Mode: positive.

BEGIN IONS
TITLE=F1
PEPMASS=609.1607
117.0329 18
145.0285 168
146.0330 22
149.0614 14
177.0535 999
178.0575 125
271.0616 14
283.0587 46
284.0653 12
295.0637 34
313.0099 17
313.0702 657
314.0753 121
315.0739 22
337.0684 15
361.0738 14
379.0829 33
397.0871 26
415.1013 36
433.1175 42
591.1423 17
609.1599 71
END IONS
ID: Tentatively Vitexin 2''-O-(E)-ferulate, COc1cc(C=CC(=O)OC2C(c3c(O)cc4oc(-c5ccc(O)cc5)cc(=O)c4c3O)OC(CO)C(O)C2O)ccc1O or a related isomer (C31H28O13, [M+H]+). Likely class: Flavonoids. Elutes at 4.8 min.
Candidates for C31H28O13 [M+H]+, with the chance of each: 0.26 COc1cc(C=CC(=O)OC2C(c3c(O)cc(O)c4c(=O)cc(-c5ccc(O)cc5)oc34)OC(CO)C(O)C2O)ccc1O; 0.07 Vitexin 2''-O-(E)-ferulate, COc1cc(C=CC(=O)OC2C(c3c(O)cc4oc(-c5ccc(O)cc5)cc(=O)c4c3O)OC(CO)C(O)C2O)ccc1O; 0.67 other
Fragment ions: 609.1599 precursor; 313.0702 C17H13O6+; 283.0587 C16H11O5+; 177.0535 C10H9O3+; 145.0285 C9H5O2+

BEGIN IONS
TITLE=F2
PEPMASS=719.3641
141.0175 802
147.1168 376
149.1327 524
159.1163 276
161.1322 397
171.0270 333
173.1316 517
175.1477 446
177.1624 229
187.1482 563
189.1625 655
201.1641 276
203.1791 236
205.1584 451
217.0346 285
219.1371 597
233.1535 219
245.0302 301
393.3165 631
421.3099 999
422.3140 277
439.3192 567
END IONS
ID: Candidate ion formulas, none certain: C38H55O13+ (score 0.28, explains 96%). By mass alone: 173.1316 C13H17+, 161.1322 C12H17+, 159.1163 C12H15+, 149.1327 C11H17+, 147.1168 C11H15+. Elutes at 4.8 min.

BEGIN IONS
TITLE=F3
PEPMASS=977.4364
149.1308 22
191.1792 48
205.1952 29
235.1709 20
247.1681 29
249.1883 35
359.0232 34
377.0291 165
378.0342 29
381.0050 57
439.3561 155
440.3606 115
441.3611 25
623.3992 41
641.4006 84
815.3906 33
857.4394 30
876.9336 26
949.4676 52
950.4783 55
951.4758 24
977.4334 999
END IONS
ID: Tentatively CC1(C)CCC2(C(=O)OC3OC(CO)C(O)C(O)C3O)CCC3(C)C(=CCC4C5(C)CCC(OC6OC(C(=O)O)C(O)C7OC(O)(C(=O)O)C(OCC(=O)O)OC67)C(C)(C)C5CCC43C)C2C1 or a related isomer (C47H70O20, [M+Na]+). Likely class: Prenol lipids. Elutes at 5.4 min.
Candidates for C47H70O20 [M+Na]+, with the chance of each: 0.26 CC1(C)CCC2(C(=O)OC3OC(CO)C(O)C(O)C3O)CCC3(C)C(=CCC4C5(C)CCC(OC6OC(C(=O)O)C7OC(O)(C(=O)O)C(OCC(=O)O)OC7C6O)C(C)(C)C5CCC43C)C2C1; 0.17 CC1(C)CCC2(C(=O)OC3OC(CO)C(O)C(O)C3O)CCC3(C)C(=CCC4C5(C)CCC(OC6OC(C(=O)O)C(O)C7OC(O)(C(=O)O)C(OCC(=O)O)OC67)C(C)(C)C5CCC43C)C2C1; 0.03 CC1(C)CC(C(=O)OC2OC(CO)C(O)C(O)C2O)C2CCC3(C)C(=CCC4C5(C)CCC(OC6OC(C(=O)O)C7OC(O)(C(=O)O)C(OCC(=O)O)OC7C6O)C(C)(C)C5CCC43C)C2C1; 0.54 other
Fragment ions: 977.4334 precursor; 439.3561 C30H47O2+; 359.0232 C13H11O12+; 247.1681 C16H23O2+; 205.1952 C15H25+; 191.1792 C14H23+; 149.1308 C11H17+

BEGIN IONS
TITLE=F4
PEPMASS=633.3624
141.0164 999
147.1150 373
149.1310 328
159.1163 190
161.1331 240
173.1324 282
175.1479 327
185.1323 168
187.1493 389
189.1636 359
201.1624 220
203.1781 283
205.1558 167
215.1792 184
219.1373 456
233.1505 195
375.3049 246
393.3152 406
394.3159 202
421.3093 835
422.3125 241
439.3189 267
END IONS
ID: C35H53O10+; most likely C35H52O10 as [M+H]+. No structure assigned. Elutes at 4.8 min.
Fragment ions: 439.3189 C29H43O3+ (C6H10O7 lost); 421.3093 C29H41O2+; 393.3152 C28H41O+; 375.3049 C28H39+; 219.1373 C14H19O2+; 215.1792 C16H23+; 203.1781 C15H23+; 201.1624 C15H21+; 189.1636 C14H21+; 185.1323 C14H17+; 175.1479 C13H19+; 173.1324 C13H17+; 159.1163 C12H15+; 149.1310 C11H17+; 147.1150 C11H15+; 141.0164 C6H5O4+

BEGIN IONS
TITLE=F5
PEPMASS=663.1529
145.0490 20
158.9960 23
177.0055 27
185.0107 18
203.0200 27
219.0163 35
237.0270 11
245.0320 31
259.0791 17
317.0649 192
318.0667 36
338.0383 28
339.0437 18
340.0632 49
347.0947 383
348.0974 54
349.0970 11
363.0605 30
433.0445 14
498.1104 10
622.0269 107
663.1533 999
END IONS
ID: Tentatively Isorhamnetin 3-gentiobioside, COc1cc(-c2oc3cc(O)cc(O)c3c(=O)c2OC2OC(COC3OC(CO)C(O)C(O)C3O)C(O)C(O)C2O)ccc1O or a related isomer (C28H32O17, [M+Na]+). Likely class: Flavonoids. Elutes at 3.8 min.
Candidates for C28H32O17 [M+Na]+, with the chance of each: 0.16 Isorhamnetin 3-gentiobioside, COc1cc(-c2oc3cc(O)cc(O)c3c(=O)c2OC2OC(COC3OC(CO)C(O)C(O)C3O)C(O)C(O)C2O)ccc1O; 0.13 COc1cc(O)c2c(=O)c(OC3OC(COC4OC(CO)C(O)C(O)C4O)C(O)C(O)C3O)c(-c3ccc(O)c(O)c3)oc2c1; 0.71 other
Fragment ions: 663.1533 precursor; 340.0632 C11H16O12+•; 317.0649 C16H13O7+; 145.0490 C6H9O4+

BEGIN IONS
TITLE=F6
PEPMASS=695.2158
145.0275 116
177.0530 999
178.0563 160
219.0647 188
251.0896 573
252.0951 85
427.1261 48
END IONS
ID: C32H39O17+; most likely C32H38O17 as [M+H]+. No structure assigned. Likely class: Cinnamic acids and derivatives. Elutes at 4.3 min.
Candidates for C32H38O17 [M+H]+, with the chance of each: 0.21 Securoside A, COc1cc(C=CC(=O)OCC2OC(OC3(CO)OC(CO)C(O)C3OC(=O)C=Cc3ccc(O)c(OC)c3)C(O)C(O)C2O)ccc1O; 0.03 COc1cc(C=CC(=O)OCC2OC(OC3(CO)OC(CO)C(OC(=O)C=Cc4ccc(O)c(OC)c4)C3O)C(O)C(O)C2O)ccc1O; 0.76 other
Fragment ions: 427.1261 C12H27O16+; 251.0896 C13H15O5+; 219.0647 C12H11O4+; 177.0530 C10H9O3+; 145.0275 C9H5O2+

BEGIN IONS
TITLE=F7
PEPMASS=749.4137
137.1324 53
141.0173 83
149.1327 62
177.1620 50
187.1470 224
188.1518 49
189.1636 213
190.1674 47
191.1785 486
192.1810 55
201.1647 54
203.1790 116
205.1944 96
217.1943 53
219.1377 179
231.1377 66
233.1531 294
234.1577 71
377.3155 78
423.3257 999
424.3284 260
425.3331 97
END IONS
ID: Tentatively Pfaffoside A, CC12CCC3(C(=O)O)C(C1)C1=CCC4C5(C)CCC(OC6OC(C(=O)O)C(O)C(O)C6OC6OCC(O)C(O)C6O)C(C)(C)C5CCC4(C)C1(C)CC23 or a related isomer (C40H60O13, [M+H]+). Elutes at 5.2 min.
Candidates for C40H60O13 [M+H]+, with the chance of each: 0.36 Pfaffoside A, CC12CCC3(C(=O)O)C(C1)C1=CCC4C5(C)CCC(OC6OC(C(=O)O)C(O)C(O)C6OC6OCC(O)C(O)C6O)C(C)(C)C5CCC4(C)C1(C)CC23; 0.03 C=C1CCC2(C(=O)O)CCC3(C)C(=CCC4C5(C)CCC(OC6OC(C(=O)O)C(O)C(OC7OCC(O)C(O)C7O)C6O)C(C)(C)C5CCC43C)C2C1; 0.61 other
Fragment ions: 423.3257 C29H43O2+; 233.1531 C15H21O2+; 231.1377 C15H19O2+; 219.1377 C14H19O2+; 217.1943 C16H25+; 205.1944 C15H25+; 203.1790 C15H23+; 191.1785 C14H23+; 189.1636 C14H21+; 187.1470 C14H19+; 177.1620 C13H21+; 149.1327 C11H17+; 141.0173 C6H5O4+; 137.1324 C10H17+

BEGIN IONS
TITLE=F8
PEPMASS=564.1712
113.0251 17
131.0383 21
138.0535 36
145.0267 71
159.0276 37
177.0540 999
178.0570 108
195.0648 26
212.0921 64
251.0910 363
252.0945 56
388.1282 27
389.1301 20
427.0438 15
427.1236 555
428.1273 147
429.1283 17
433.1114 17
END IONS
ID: C26H30NO13+; most likely C26H29NO13 as [M+H]+. No structure assigned. Elutes at 4.3 min.
Fragment ions: 251.0910 C13H15O5+; 212.0921 C10H14NO4+; 177.0540 C10H9O3+; 145.0267 C9H5O2+

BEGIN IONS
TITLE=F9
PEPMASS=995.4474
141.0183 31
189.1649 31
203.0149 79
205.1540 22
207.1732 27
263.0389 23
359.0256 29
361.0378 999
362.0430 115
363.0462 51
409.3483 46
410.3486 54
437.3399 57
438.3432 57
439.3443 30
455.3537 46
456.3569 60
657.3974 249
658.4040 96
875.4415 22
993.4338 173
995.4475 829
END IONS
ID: Tentatively CC1(C)CCC2(C(=O)OC3OC(CO)C(O)C(O)C3O)CCC3(C)C(=CCC4C5(C)CCC(OC6OC(C(=O)O)C(O)C(OC(OCC(=O)O)C(O)C(=O)O)C6O)C(C)(CO)C5CCC43C)C2C1 or a related isomer (C47H72O21, [M+Na]+). Elutes at 5.1 min.
Candidates for C47H72O21 [M+Na]+, with the chance of each: 0.28 CC1(C)CCC2(C(=O)OC3OC(CO)C(O)C(O)C3O)CCC3(C)C(=CCC4C5(C)CCC(OC6OC(C(=O)O)C(O)C(OC(OCC(=O)O)C(O)C(=O)O)C6O)C(C)(CO)C5CCC43C)C2C1; 0.72 other
Fragment ions: 995.4475 precursor; 203.0149 C5H8NaO7+

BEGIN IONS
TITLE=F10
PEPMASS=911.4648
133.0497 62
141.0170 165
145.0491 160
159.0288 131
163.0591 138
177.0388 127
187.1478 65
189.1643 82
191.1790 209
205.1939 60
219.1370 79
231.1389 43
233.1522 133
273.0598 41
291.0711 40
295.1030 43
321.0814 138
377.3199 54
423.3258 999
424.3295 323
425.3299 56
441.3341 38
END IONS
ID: Ion formula probably C46H71O18+. Elutes at 5.0 min.
Fragment ions: 423.3258 C29H43O2+; 377.3199 C28H41+; 321.0814 C12H17O10+; 295.1030 C11H19O9+; 291.0711 C11H15O9+; 273.0598 C11H13O8+; 233.1522 C15H21O2+; 219.1370 C14H19O2+; 205.1939 C15H25+; 191.1790 C14H23+; 187.1478 C14H19+; 177.0388 C6H9O6+; 163.0591 C6H11O5+; 159.0288 C6H7O5+; 145.0491 C6H9O4+; 141.0170 C6H5O4+; 133.0497 C5H9O4+

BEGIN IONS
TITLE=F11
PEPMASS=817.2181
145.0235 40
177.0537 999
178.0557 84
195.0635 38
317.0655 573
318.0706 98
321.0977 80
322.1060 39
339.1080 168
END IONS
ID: Tentatively COc1cc(C=CC(=O)OCC2OC(OC3C(Oc4c(-c5ccc(O)c(OC)c5)oc5cc(O)cc(O)c5c4=O)OC(CO)C(O)C3O)C(O)C(O)C2O)ccc1O or a related isomer (C38H40O20, [M+H]+). Likely class: Flavonoids. Elutes at 4.3 min.
Candidates for C38H40O20 [M+H]+, with the chance of each: 0.17 COc1cc(C=CC(=O)OCC2OC(OC3C(Oc4c(-c5ccc(O)c(OC)c5)oc5cc(O)cc(O)c5c4=O)OC(CO)C(O)C3O)C(O)C(O)C2O)ccc1O; 0.03 COc1cc(C=CC(=O)OCC2OC(Oc3c(-c4ccc(O)c(OC)c4)oc4cc(O)cc(O)c4c3=O)C(OC3OC(CO)C(O)C(O)C3O)C(O)C2O)ccc1O (in silico); 0.03 COc1cc(C=CC(=O)OCC2OC(Oc3c(-c4ccc(O)c(OC)c4)oc4cc(OC5OC(CO)C(O)C(O)C5O)cc(O)c4c3=O)C(O)C(O)C2O)ccc1O (in silico); 0.77 other
Fragment ions: 339.1080 C16H19O8+; 321.0977 C16H17O7+; 317.0655 C16H13O7+; 177.0537 C10H9O3+

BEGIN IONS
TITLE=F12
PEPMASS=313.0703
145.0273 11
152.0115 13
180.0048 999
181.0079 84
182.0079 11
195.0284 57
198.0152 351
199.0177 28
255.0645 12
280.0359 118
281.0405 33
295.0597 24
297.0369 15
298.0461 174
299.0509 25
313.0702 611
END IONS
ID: Tentatively Betavulgarin, COc1c2c(cc3occ(-c4ccccc4O)c(=O)c13)OCO2 or a related isomer (C17H12O6, [M+H]+). Elutes at 5.3 min.
Candidates for C17H12O6 [M+H]+, with the chance of each: 0.40 Betavulgarin, COc1c2c(cc3occ(-c4ccccc4O)c(=O)c13)OCO2; 0.60 other
Fragment ions: 313.0702 precursor; 298.0461 C16H10O6+•; 198.0152 C8H6O6+•; 195.0284 C9H7O5+ (C8H6O lost)

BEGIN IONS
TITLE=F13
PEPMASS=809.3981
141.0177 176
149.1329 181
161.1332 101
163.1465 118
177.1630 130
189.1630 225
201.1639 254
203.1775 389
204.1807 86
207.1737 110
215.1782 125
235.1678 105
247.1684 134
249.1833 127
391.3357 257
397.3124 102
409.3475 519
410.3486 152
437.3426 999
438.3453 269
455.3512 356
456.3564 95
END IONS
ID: Ion formula probably C41H61O16+. Elutes at 5.0 min.
Candidates for C41H60O16 [M+H]+, with the chance of each: 0.13 CC1(C)CCC2(C(=O)O)CCC3(C)C(=CCC4C5(C)CCC(OC6OC(C(=O)O)C7OC(O)(C(=O)O)C(OCC(=O)O)OC7C6O)C(C)(CO)C5CCC43C)C2C1 (in silico); 0.87 other
Fragment ions: 455.3512 C30H47O3+; 437.3426 C23H49O7+; 409.3475 C29H45O+; 391.3357 C29H43+; 249.1833 C16H25O2+; 247.1684 C16H23O2+; 235.1678 C15H23O2+; 215.1782 C16H23+; 207.1737 C14H23O+; 203.1775 C15H23+; 201.1639 C15H21+; 189.1630 C14H21+; 177.1630 C13H21+; 163.1465 C12H19+; 149.1329 C11H17+; 141.0177 C6H5O4+

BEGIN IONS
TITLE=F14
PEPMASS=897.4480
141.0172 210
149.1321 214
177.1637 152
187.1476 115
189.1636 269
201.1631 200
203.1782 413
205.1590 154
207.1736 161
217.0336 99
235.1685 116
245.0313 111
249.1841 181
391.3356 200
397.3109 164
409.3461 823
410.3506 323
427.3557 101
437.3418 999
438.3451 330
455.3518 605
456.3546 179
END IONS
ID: Ion formula probably C45H69O18+. Likely class: Prenol lipids. Elutes at 5.1 min.
Fragment ions: 455.3518 C30H47O3+; 437.3418 C30H45O2+; 427.3557 C29H47O2+; 409.3461 C29H45O+; 397.3109 C27H41O2+; 391.3356 C29H43+; 249.1841 C16H25O2+; 235.1685 C15H23O2+; 217.0336 C8H9O7+; 207.1736 C14H23O+; 205.1590 C14H21O+; 203.1782 C15H23+; 201.1631 C15H21+; 189.1636 C14H21+; 187.1476 C14H19+; 177.1637 C13H21+; 149.1321 C11H17+; 141.0172 C6H5O4+

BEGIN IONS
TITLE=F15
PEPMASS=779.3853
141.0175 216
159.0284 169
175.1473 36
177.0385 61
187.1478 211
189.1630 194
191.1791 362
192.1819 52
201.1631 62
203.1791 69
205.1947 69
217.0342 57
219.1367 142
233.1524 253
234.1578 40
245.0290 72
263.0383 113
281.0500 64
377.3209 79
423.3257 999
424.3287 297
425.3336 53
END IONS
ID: Ion formula probably C40H59O15+. Elutes at 5.2 min.
Fragment ions: 423.3257 C29H43O2+; 377.3209 C28H41+; 281.0500 C9H13O10+; 263.0383 C9H11O9+; 245.0290 C9H9O8+; 233.1524 C15H21O2+; 219.1367 C14H19O2+; 217.0342 C8H9O7+; 205.1947 C15H25+; 203.1791 C15H23+; 201.1631 C15H21+; 191.1791 C14H23+; 189.1630 C14H21+; 187.1478 C14H19+; 177.0385 C6H9O6+; 159.0284 C6H7O5+; 141.0175 C6H5O4+

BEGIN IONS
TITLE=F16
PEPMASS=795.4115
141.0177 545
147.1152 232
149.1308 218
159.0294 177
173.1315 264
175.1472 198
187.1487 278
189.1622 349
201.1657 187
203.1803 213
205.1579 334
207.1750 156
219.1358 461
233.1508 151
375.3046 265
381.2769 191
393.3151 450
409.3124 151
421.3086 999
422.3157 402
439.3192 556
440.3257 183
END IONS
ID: Tentatively C=C1CCC2(C(=O)OC3OC(CO)C(O)C(O)C3O)CCC3(C)C(=CCC4C5(C)CCC(OC6OC(C(=O)O)C(O)C(O)C6O)C(C)(CO)C5CCC43C)C2C1 or a related isomer (C41H62O15, [M+H]+). Elutes at 4.8 min.
Fragment ions: 440.3257 C29H44O3+•; 439.3192 C29H43O3+; 422.3157 C29H42O2+•; 421.3086 C29H41O2+; 409.3124 C21H45O7+; 393.3151 C28H41O+; 381.2769 C26H37O2+; 375.3046 C28H39+; 233.1508 C15H21O2+; 219.1358 C14H19O2+; 205.1579 C14H21O+; 189.1622 C14H21+; 175.1472 C13H19+; 173.1315 C13H17+; 149.1308 C11H17+; 147.1152 C11H15+; 141.0177 C6H5O4+

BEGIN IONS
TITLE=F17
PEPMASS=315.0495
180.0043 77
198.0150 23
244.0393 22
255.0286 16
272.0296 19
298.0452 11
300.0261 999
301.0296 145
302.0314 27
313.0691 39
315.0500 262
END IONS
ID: C16H11O7+; most likely C16H10O7 as [M+H]+. No structure assigned. Elutes at 5.3 min.
Fragment ions: 315.0500 precursor; 300.0261 C15H8O7+•

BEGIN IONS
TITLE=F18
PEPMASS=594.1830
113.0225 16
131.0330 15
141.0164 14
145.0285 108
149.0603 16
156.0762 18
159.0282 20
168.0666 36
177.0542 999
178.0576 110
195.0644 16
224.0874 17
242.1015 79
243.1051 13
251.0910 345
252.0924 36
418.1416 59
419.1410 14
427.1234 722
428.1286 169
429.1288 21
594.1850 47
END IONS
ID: Ion formula probably C27H32NO14+. Elutes at 4.0 min.
Fragment ions: 594.1850 precursor; 427.1234 C19H23O11+ (C8H9NO3 lost); 251.0910 C13H15O5+; 242.1015 C11H16NO5+; 177.0542 C10H9O3+; 145.0285 C9H5O2+

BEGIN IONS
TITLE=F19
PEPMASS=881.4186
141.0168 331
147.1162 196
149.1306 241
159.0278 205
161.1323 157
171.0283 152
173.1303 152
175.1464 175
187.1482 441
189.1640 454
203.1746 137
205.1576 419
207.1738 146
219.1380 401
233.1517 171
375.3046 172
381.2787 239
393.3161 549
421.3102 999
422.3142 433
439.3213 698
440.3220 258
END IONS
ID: By mass alone: 161.1323 C12H17+, 147.1162 C11H15+. Elutes at 4.8 min.

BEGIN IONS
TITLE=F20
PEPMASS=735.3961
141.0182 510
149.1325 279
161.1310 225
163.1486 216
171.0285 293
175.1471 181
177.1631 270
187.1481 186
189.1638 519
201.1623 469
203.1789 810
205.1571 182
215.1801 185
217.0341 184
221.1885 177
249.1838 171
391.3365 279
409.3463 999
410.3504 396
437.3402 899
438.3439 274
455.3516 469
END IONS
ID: C39H59O13+; most likely C39H58O13 as [M+H]+. No structure assigned. Likely class: Prenol lipids. Elutes at 5.1 min.
Fragment ions: 455.3516 C30H47O3+; 437.3402 C30H45O2+; 409.3463 C29H45O+; 391.3365 C29H43+; 249.1838 C16H25O2+; 221.1885 C15H25O+; 217.0341 C8H9O7+; 205.1571 C14H21O+; 203.1789 C15H23+; 201.1623 C15H21+; 189.1638 C14H21+; 187.1481 C14H19+; 177.1631 C13H21+; 175.1471 C13H19+; 171.0285 C7H7O5+; 161.1310 C12H17+; 149.1325 C11H17+; 141.0182 C6H5O4+

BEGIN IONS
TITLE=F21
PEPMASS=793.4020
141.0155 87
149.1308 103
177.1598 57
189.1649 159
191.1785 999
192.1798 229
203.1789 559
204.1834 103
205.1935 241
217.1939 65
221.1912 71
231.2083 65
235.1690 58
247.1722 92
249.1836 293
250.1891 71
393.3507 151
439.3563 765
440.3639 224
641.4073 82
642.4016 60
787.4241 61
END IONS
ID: Ion formula probably C41H61O15+. Elutes at 5.4 min.
Candidates for C41H60O15 [M+H]+, with the chance of each: 0.41 Betavulgaroside II, CC1(C)CCC2(C(=O)O)CCC3(C)C(=CCC4C5(C)CCC(OC6OC(C(=O)O)C7OC(O)(C(=O)O)C(OCC(=O)O)OC7C6O)C(C)(C)C5CCC43C)C2C1; 0.59 other
Fragment ions: 440.3639 C30H48O2+•; 439.3563 C30H47O2+; 393.3507 C29H45+; 249.1836 C16H25O2+; 235.1690 C15H23O2+; 231.2083 C17H27+; 217.1939 C16H25+; 205.1935 C15H25+; 203.1789 C15H23+; 191.1785 C14H23+; 149.1308 C11H17+

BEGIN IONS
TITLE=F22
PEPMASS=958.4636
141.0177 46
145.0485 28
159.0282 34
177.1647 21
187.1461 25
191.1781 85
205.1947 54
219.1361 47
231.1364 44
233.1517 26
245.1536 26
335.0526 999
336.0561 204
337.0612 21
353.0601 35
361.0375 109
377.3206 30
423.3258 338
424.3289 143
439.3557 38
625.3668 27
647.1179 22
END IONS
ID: C46H72NO20+; most likely C46H68O20 as [M+NH4]+. No structure assigned. Elutes at 5.2 min.
Candidates for C46H68O20 [M+NH4]+, with the chance of each: 0.30 Betavulgaroside VIII, C=C1CCC2(C(=O)OC3OC(CO)C(O)C(O)C3O)CCC3(C)C(=CCC4C5(C)CCC(OC6OC(C(=O)O)C(O)C(OC(OCC(=O)O)C(O)C(=O)O)C6O)C(C)(C)C5CCC43C)C2C1; 0.70 other
Fragment ions: 423.3258 C29H43O2+; 361.0375 C13H13O12+; 335.0526 C19H11O6+; 231.1364 C15H19O2+; 219.1361 C14H19O2+; 205.1947 C15H25+; 191.1781 C14H23+; 141.0177 C6H5O4+

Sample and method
Source given for the study: food metagenome
MS platform: maXis
Preparation in this study: Food samples extracted and analysed by untargeted LC-MS/MS on a Bruker maXis qTOF; injection volume and dilution vary between runs.
Sample: material: Chard_raw
Project: Qemistree Food data set with inputs
